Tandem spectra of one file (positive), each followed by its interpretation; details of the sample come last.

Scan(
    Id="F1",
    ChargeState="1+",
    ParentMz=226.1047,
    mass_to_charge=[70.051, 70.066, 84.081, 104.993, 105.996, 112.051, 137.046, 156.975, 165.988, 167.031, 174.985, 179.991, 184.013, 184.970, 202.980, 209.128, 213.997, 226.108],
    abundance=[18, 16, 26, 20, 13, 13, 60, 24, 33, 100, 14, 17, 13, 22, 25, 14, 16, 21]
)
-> Composition C9H17NNaO4+; not identified further. Another ion of the same compound would help confirm this. Eluted at 18 s.

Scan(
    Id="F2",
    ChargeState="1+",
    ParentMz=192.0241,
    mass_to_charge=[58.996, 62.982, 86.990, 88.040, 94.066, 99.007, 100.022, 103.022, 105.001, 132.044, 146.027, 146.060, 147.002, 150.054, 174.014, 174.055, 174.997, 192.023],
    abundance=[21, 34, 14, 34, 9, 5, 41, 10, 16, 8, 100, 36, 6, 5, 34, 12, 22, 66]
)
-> Precursor loses H2O to 174.014, C5H7NO3 to 62.982. Eluted at 22 s.

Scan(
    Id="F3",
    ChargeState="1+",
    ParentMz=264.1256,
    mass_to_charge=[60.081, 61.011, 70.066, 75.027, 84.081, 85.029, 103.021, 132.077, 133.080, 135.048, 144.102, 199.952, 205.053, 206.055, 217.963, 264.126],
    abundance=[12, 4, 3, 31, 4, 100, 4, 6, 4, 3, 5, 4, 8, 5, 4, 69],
    annotation=["C3H10N+", "C2H5S+", "", "C3H7S+", "", "C4H5O2+", "C4H7OS+", "", "", "", "C7H14NO2+", "", "C8H13O4S+ (C3H9N lost)", "", "", "C11H22NO4S+ precursor"]
)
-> Composition C11H22NO4S+; not identified further. Estimated probability 0.97. Eluted at 34 s.
Ranked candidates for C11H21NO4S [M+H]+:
- 0.30 CSCCC(=O)OC(CC(=O)[O-])C[N+](C)(C)C
- 0.70 not listed

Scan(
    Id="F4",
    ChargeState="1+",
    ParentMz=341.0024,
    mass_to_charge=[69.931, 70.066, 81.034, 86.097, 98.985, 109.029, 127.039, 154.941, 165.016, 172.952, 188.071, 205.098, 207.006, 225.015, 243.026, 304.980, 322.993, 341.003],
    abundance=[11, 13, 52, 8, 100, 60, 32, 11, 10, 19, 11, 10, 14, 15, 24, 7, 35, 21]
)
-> Precursor loses H2O to 322.993, H3PO4 to 243.026. Small ions: 86.097 C5H12N+, 81.034 C5H5O+, 70.066 C4H8N+. Eluted at 41 s.

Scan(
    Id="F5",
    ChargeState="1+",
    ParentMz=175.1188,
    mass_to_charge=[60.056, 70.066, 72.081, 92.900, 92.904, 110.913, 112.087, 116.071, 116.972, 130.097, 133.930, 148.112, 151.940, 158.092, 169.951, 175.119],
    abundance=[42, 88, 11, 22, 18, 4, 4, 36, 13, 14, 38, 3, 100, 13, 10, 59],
    annotation=["", "C4H8N+", "C4H10N+", "", "", "", "C5H10N3+ (CH5NO2 lost)", "C5H10NO2+ (CH5N3 lost)", "", "C5H12N3O+ (CH3NO lost)", "", "", "", "C6H12N3O2+ (NH3 lost)", "", "C6H15N4O2+ precursor"]
)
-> Composition C6H15N4O2+; not identified further. Likely class: Carboxylic acids and derivatives. May be an in-source fragment. Estimated probability 1.00. Eluted at 46 s.

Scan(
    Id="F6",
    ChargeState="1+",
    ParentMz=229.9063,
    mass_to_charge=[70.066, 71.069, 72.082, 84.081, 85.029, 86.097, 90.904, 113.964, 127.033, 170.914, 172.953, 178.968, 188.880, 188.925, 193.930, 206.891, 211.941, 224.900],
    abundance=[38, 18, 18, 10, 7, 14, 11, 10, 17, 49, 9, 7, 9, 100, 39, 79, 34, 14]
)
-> Reads as inorganic or metal-containing ion. Estimated probability 0.80. Eluted at 51 s.

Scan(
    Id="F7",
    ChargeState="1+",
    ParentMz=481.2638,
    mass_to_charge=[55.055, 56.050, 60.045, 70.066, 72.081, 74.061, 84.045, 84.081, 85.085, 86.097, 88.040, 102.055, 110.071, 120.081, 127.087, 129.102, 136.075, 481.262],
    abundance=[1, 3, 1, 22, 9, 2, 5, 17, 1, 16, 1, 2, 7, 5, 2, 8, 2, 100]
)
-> Small ions: 120.081 C8H10N+, 110.071 C5H8N3+, 102.055 C4H8NO2+, 88.040 C3H6NO2+, 86.097 C5H12N+, 84.081 C5H10N+, 84.045 C4H6NO+, 74.061 C3H8NO+, 72.081 C4H10N+, 70.066 C4H8N+, 60.045 C2H6NO+, 56.050 C3H6N+. Eluted at 135 s.

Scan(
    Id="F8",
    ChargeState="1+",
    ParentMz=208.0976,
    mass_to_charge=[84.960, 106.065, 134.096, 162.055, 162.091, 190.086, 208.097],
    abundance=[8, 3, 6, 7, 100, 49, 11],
    annotation=["", "", "C9H12N+ (C2H2O3 lost)", "C9H8NO2+ (C2H6O lost)", "C10H12NO+ (CH2O2 lost)", "C11H12NO2+ (H2O lost)", "C11H14NO3+ precursor"]
)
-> Likely formula C11H13NO3 ([M+H]+, ion C11H14NO3+). Estimated probability 0.86. Eluted at 135 s.

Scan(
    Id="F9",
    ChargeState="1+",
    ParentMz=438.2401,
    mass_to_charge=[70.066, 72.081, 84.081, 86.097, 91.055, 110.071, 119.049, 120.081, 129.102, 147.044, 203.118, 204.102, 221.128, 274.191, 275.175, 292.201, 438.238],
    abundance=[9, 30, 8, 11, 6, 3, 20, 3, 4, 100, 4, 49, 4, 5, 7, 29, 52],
    annotation=["C4H8N+", "C4H10N+", "C5H10N+", "C5H12N+", "C7H7+", "", "C8H7O+", "", "C6H13N2O+", "C9H7O2+", "C12H15N2O+", "C12H14NO2+", "", "C16H24N3O+", "C16H23N2O2+", "C16H26N3O2+", "C25H32N3O4+ precursor"]
)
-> Tentatively Dicoumaroyl Spermidine, O=C(C=Cc1ccc(O)cc1)NCCCCNCCCNC(=O)C=Cc1ccc(O)cc1 (C25H31N3O4, [M+H]+). Estimated probability 0.53. Eluted at 136 s.
Ranked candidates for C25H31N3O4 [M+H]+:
- 0.53 Dicoumaroyl Spermidine, O=C(C=Cc1ccc(O)cc1)NCCCCNCCCNC(=O)C=Cc1ccc(O)cc1
- 0.09 O=C1CC(c2ccc(O)cc2)NCCCN(C(=O)C=Cc2ccc(O)cc2)CCCCN1
- 0.03 O=C1CC(c2ccc(O)cc2)NCCCCN(C(=O)C=Cc2ccc(O)cc2)CCCN1 (in silico)
- 0.35 not listed

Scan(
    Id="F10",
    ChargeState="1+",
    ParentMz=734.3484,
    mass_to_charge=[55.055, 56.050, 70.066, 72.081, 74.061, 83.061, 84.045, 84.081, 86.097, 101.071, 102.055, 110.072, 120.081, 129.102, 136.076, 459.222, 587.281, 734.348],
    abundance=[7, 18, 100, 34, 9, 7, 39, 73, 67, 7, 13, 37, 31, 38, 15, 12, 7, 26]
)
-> Small ions: 120.081 C8H10N+, 102.055 C4H8NO2+, 101.071 C4H9N2O+, 86.097 C5H12N+, 84.081 C5H10N+, 84.045 C4H6NO+, 83.061 C4H7N2+, 74.061 C3H8NO+, 72.081 C4H10N+, 70.066 C4H8N+, 56.050 C3H6N+, 55.055 C4H7+. Eluted at 141 s.

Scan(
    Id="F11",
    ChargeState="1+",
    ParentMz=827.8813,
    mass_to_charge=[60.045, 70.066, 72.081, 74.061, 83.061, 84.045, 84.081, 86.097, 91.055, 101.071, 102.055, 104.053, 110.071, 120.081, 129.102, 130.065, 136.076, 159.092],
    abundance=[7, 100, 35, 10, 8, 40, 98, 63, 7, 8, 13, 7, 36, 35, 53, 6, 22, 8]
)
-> Small ions: 159.092 C10H11N2+, 130.065 C9H8N+, 120.081 C8H10N+, 110.071 C5H8N3+, 102.055 C4H8NO2+, 101.071 C4H9N2O+, 91.055 C7H7+, 86.097 C5H12N+, 84.081 C5H10N+, 84.045 C4H6NO+, 83.061 C4H7N2+, 74.061 C3H8NO+, 72.081 C4H10N+, 70.066 C4H8N+, 60.045 C2H6NO+. Eluted at 142 s.

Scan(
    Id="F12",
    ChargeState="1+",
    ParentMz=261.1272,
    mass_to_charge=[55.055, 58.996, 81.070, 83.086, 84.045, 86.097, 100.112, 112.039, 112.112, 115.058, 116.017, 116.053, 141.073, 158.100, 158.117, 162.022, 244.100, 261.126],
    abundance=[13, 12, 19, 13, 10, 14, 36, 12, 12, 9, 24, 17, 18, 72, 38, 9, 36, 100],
    annotation=["C4H7+", "C2H3S+", "C6H9+", "C6H11+", "C4H6NO+", "C5H12N+", "C6H14N+", "C5H6NO2+", "C7H14N+", "C6H11S+", "C4H6NOS+", "C5H10NS+", "C8H13S+", "C8H16NS+", "C8H16NO2+", "C5H8NO3S+ (C6H13N lost)", "C11H18NO3S+ (NH3 lost)", "C11H21N2O3S+ precursor"]
)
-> [M+H]+ of C11H20N2O3S; a weak lead is 2-[(2-pentyl-1,3-thiazolidine-4-carbonyl)amino]acetic acid, CCCCCC1NC(C(=O)NCC(=O)O)CS1 or something close to it. Estimated probability 0.65. Eluted at 144 s.
Ranked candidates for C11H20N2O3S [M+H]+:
- 0.65 2-[(2-pentyl-1,3-thiazolidine-4-carbonyl)amino]acetic acid, CCCCCC1NC(C(=O)NCC(=O)O)CS1
- 0.35 not listed

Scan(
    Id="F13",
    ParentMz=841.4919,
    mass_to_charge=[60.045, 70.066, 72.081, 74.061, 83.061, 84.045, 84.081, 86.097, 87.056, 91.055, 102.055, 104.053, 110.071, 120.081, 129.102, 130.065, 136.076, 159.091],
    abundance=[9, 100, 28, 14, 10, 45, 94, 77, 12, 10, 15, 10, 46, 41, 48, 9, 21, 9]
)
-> Small ions: 159.091 C10H11N2+, 130.065 C9H8N+, 120.081 C8H10N+, 110.071 C5H8N3+, 102.055 C4H8NO2+, 91.055 C7H7+, 87.056 C3H7N2O+, 86.097 C5H12N+, 84.081 C5H10N+, 84.045 C4H6NO+, 83.061 C4H7N2+, 74.061 C3H8NO+, 72.081 C4H10N+, 70.066 C4H8N+, 60.045 C2H6NO+. Eluted at 145 s.

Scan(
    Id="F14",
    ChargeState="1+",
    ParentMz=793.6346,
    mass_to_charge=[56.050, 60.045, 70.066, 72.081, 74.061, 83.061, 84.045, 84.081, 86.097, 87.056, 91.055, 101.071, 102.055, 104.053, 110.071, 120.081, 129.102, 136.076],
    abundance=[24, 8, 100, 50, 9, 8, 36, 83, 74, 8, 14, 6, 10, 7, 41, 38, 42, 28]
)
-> Small ions: 120.081 C8H10N+, 110.071 C5H8N3+, 102.055 C4H8NO2+, 101.071 C4H9N2O+, 91.055 C7H7+, 87.056 C3H7N2O+, 86.097 C5H12N+, 84.081 C5H10N+, 84.045 C4H6NO+, 83.061 C4H7N2+, 74.061 C3H8NO+, 72.081 C4H10N+, 70.066 C4H8N+, 60.045 C2H6NO+, 56.050 C3H6N+. Eluted at 146 s.

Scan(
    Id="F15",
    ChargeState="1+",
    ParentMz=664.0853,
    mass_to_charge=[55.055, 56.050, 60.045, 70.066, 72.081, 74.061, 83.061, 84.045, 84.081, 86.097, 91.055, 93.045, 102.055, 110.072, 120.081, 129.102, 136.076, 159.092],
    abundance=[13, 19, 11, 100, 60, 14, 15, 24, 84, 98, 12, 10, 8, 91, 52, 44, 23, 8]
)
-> Small ions: 159.092 C10H11N2+, 120.081 C8H10N+, 110.072 C5H8N3+, 102.055 C4H8NO2+, 93.045 C5H5N2+, 91.055 C7H7+, 86.097 C5H12N+, 84.081 C5H10N+, 84.045 C4H6NO+, 83.061 C4H7N2+, 74.061 C3H8NO+, 72.081 C4H10N+, 70.066 C4H8N+, 60.045 C2H6NO+, 56.050 C3H6N+, 55.055 C4H7+. Eluted at 148 s.

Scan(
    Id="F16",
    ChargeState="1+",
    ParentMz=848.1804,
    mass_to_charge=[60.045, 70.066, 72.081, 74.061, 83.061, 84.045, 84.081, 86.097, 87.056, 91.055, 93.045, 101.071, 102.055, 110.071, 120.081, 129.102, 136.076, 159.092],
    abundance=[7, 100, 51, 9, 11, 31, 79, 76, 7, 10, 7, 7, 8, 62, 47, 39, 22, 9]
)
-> Small ions: 159.092 C10H11N2+, 120.081 C8H10N+, 110.071 C5H8N3+, 102.055 C4H8NO2+, 101.071 C4H9N2O+, 93.045 C5H5N2+, 91.055 C7H7+, 87.056 C3H7N2O+, 86.097 C5H12N+, 84.081 C5H10N+, 84.045 C4H6NO+, 83.061 C4H7N2+, 74.061 C3H8NO+, 72.081 C4H10N+, 70.066 C4H8N+, 60.045 C2H6NO+. Eluted at 149 s.

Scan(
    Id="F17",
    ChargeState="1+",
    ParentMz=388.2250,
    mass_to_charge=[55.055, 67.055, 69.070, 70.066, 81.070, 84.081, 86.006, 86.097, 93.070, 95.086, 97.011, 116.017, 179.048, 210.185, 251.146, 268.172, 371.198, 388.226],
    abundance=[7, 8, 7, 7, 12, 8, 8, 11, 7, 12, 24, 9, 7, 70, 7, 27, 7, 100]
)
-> Small ions: 95.086 C7H11+, 93.070 C7H9+, 86.097 C5H12N+, 84.081 C5H10N+, 81.070 C6H9+, 70.066 C4H8N+, 69.070 C5H9+, 67.055 C5H7+, 55.055 C4H7+. Eluted at 150 s.

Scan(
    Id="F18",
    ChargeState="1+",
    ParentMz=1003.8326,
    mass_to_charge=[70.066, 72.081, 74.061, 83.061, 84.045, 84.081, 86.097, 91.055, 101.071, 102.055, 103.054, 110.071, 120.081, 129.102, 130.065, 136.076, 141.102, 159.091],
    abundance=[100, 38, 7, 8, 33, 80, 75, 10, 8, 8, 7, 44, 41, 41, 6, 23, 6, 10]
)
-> Small ions: 159.091 C10H11N2+, 130.065 C9H8N+, 120.081 C8H10N+, 110.071 C5H8N3+, 103.054 C8H7+, 102.055 C4H8NO2+, 101.071 C4H9N2O+, 91.055 C7H7+, 86.097 C5H12N+, 84.081 C5H10N+, 84.045 C4H6NO+, 83.061 C4H7N2+, 74.061 C3H8NO+, 72.081 C4H10N+, 70.066 C4H8N+. Eluted at 150 s.

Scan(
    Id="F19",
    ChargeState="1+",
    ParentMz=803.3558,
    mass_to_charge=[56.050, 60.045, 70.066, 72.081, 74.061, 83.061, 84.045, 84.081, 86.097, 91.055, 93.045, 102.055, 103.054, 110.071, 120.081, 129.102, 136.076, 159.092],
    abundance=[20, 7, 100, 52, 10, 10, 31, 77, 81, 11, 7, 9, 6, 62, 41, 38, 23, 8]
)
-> Small ions: 159.092 C10H11N2+, 120.081 C8H10N+, 110.071 C5H8N3+, 103.054 C8H7+, 102.055 C4H8NO2+, 93.045 C5H5N2+, 91.055 C7H7+, 86.097 C5H12N+, 84.081 C5H10N+, 84.045 C4H6NO+, 83.061 C4H7N2+, 74.061 C3H8NO+, 72.081 C4H10N+, 70.066 C4H8N+, 60.045 C2H6NO+, 56.050 C3H6N+. Eluted at 150 s.

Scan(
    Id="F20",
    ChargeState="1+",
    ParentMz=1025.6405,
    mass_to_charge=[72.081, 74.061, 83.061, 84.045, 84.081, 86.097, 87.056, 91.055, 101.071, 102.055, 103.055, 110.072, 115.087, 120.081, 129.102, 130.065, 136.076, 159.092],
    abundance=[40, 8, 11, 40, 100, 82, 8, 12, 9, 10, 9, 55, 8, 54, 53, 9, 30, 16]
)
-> Small ions: 159.092 C10H11N2+, 130.065 C9H8N+, 120.081 C8H10N+, 115.087 C5H11N2O+, 103.055 C8H7+, 102.055 C4H8NO2+, 101.071 C4H9N2O+, 91.055 C7H7+, 87.056 C3H7N2O+, 86.097 C5H12N+, 84.081 C5H10N+, 84.045 C4H6NO+, 83.061 C4H7N2+, 74.061 C3H8NO+, 72.081 C4H10N+. Eluted at 151 s.

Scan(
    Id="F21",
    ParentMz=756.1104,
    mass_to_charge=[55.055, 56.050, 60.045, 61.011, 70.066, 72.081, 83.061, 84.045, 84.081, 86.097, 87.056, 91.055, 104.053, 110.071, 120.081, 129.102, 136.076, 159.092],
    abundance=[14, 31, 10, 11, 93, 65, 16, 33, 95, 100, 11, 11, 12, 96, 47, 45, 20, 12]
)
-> Small ions: 159.092 C10H11N2+, 120.081 C8H10N+, 110.071 C5H8N3+, 91.055 C7H7+, 87.056 C3H7N2O+, 86.097 C5H12N+, 84.081 C5H10N+, 84.045 C4H6NO+, 83.061 C4H7N2+, 72.081 C4H10N+, 70.066 C4H8N+, 60.045 C2H6NO+, 56.050 C3H6N+, 55.055 C4H7+. Eluted at 151 s.

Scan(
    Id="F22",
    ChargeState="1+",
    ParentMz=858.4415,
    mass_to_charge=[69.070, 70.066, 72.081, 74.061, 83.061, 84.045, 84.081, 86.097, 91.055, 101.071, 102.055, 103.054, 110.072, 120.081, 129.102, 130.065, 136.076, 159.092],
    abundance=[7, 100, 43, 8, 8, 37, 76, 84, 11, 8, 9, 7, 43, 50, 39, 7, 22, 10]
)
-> Small ions: 159.092 C10H11N2+, 130.065 C9H8N+, 120.081 C8H10N+, 103.054 C8H7+, 102.055 C4H8NO2+, 101.071 C4H9N2O+, 91.055 C7H7+, 86.097 C5H12N+, 84.081 C5H10N+, 84.045 C4H6NO+, 83.061 C4H7N2+, 74.061 C3H8NO+, 72.081 C4H10N+, 70.066 C4H8N+, 69.070 C5H9+. Eluted at 152 s.

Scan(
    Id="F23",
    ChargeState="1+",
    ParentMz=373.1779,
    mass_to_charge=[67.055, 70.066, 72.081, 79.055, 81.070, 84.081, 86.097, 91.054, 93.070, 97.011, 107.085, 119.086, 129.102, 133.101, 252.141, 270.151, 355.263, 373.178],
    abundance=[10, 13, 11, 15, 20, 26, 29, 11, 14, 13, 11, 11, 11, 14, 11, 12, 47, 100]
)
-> Small ions: 133.101 C10H13+, 119.086 C9H11+, 107.085 C8H11+, 93.070 C7H9+, 91.054 C7H7+, 86.097 C5H12N+, 84.081 C5H10N+, 81.070 C6H9+, 79.055 C6H7+, 72.081 C4H10N+, 70.066 C4H8N+, 67.055 C5H7+. Eluted at 153 s.

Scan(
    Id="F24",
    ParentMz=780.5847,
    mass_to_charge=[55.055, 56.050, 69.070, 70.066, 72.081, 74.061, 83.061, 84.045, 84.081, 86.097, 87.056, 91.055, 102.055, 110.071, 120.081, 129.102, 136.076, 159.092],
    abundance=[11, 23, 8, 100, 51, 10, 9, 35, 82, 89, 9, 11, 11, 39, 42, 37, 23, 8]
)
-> Small ions: 159.092 C10H11N2+, 120.081 C8H10N+, 110.071 C5H8N3+, 102.055 C4H8NO2+, 91.055 C7H7+, 87.056 C3H7N2O+, 86.097 C5H12N+, 84.081 C5H10N+, 84.045 C4H6NO+, 83.061 C4H7N2+, 74.061 C3H8NO+, 72.081 C4H10N+, 70.066 C4H8N+, 69.070 C5H9+, 56.050 C3H6N+, 55.055 C4H7+. Eluted at 154 s.

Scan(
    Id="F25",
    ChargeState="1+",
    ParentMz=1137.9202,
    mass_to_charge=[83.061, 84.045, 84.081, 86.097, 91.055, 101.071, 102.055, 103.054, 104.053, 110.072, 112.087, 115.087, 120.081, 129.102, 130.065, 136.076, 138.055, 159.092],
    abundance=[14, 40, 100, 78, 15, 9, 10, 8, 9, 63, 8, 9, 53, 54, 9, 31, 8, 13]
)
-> Small ions: 159.092 C10H11N2+, 130.065 C9H8N+, 120.081 C8H10N+, 115.087 C5H11N2O+, 103.054 C8H7+, 102.055 C4H8NO2+, 101.071 C4H9N2O+, 91.055 C7H7+, 86.097 C5H12N+, 84.081 C5H10N+, 84.045 C4H6NO+, 83.061 C4H7N2+. Eluted at 156 s.

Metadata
Species: Golden Syrian hamster
Instrument: Q Exactive Plus
Sample metadata: method: C8 column, positive mode, Q Exactive Plus; health: infected with Leishmania donovani; treatment: no antibiotics; material: gut
Project: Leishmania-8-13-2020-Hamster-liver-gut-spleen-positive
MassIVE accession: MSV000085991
